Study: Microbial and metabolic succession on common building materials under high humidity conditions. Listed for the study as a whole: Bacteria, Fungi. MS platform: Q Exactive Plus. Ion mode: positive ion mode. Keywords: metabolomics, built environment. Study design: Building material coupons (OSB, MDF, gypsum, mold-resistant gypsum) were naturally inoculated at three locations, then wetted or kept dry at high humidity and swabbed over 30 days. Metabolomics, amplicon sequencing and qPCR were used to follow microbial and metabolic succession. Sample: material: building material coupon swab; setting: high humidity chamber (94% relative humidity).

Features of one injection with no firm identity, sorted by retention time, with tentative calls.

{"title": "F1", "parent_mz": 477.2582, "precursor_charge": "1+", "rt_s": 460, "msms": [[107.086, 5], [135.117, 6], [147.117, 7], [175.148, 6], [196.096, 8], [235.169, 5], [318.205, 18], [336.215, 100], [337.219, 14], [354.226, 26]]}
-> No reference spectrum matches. Candidate ion formulas, none certain: C25H37N2O7+, score 0.36. Low-mass fragments fit 147.117 C11H15+, 135.117 C10H15+, 107.086 C8H11+.

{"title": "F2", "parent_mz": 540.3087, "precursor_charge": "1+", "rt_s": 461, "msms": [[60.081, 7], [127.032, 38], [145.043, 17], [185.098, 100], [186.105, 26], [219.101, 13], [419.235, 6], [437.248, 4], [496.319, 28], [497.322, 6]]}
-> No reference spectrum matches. No confident formula. Mass differences fit CO2 to 496.319. Low-mass fragments fit 60.081 C3H10N+.

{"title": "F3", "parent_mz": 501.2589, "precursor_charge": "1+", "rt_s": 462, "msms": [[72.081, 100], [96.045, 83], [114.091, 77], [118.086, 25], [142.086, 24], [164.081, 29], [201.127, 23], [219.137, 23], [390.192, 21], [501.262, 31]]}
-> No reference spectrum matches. No confident formula. Low-mass fragments fit 142.086 C7H12NO2+, 118.086 C5H12NO2+, 114.091 C6H12NO+, 96.045 C5H6NO+, 72.081 C4H10N+.
